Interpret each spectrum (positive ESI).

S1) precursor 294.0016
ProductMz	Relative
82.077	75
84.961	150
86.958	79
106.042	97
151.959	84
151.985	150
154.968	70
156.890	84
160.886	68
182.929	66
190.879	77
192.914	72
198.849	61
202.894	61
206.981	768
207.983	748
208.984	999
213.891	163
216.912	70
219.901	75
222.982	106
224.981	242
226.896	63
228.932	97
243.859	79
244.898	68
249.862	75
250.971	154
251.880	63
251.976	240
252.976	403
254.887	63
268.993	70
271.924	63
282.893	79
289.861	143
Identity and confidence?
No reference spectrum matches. Formula candidates: C11H8N3O3S2+ (score 0.13, explains 60%). Retention 13.7 min.

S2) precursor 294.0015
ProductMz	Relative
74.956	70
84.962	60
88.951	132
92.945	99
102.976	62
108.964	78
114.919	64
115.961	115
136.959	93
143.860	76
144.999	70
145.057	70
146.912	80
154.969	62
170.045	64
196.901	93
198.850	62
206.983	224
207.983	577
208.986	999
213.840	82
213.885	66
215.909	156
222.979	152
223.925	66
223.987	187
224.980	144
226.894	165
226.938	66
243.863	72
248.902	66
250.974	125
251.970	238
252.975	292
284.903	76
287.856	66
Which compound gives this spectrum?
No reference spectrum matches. Formula candidates: C11H8N3O3S2+ (score 0.16, explains 57%). Retention 13.8 min.

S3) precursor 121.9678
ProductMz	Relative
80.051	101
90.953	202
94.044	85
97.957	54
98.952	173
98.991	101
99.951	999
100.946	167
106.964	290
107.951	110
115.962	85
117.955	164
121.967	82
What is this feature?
Reads as inorganic or metal-containing ion. Confidence 0.80. Retention 13.8 min.

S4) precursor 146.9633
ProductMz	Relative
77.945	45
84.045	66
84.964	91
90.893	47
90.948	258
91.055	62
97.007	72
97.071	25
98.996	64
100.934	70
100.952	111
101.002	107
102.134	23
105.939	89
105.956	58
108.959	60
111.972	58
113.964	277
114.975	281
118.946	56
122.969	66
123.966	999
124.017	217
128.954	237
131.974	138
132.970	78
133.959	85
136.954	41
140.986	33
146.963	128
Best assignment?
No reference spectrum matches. No confident formula. Neutral losses: H2O to 128.954. Retention 13.8 min.

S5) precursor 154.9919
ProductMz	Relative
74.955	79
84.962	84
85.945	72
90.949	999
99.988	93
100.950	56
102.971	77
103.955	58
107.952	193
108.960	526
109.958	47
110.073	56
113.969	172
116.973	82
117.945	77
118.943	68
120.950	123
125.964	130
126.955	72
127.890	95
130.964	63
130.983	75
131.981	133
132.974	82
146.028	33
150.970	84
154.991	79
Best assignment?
Reads as inorganic or metal-containing ion. This scan alone may not settle the call. Confidence 0.78. Retention 13.7 min.

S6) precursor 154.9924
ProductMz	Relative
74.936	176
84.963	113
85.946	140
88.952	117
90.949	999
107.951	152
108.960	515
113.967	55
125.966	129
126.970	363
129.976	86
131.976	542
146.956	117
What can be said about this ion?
Reads as inorganic or metal-containing ion. Confidence 0.80. Retention 13.7 min.

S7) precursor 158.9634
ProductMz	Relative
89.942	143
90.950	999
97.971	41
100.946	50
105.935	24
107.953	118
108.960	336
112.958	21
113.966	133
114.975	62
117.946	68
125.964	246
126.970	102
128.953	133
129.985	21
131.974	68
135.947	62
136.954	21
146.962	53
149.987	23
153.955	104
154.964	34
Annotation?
Reads as inorganic or metal-containing ion. Confidence 0.80. Retention 13.8 min.

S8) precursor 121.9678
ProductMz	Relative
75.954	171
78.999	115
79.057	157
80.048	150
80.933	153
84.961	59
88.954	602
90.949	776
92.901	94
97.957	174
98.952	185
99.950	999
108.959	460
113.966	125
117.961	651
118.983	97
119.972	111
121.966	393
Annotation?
Reads as inorganic or metal-containing ion. Confidence 0.80. Retention 13.8 min.

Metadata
Listed for the study as a whole: Mus musculus, Trypanosoma cruzi
Mass spectrometer: maXis
Data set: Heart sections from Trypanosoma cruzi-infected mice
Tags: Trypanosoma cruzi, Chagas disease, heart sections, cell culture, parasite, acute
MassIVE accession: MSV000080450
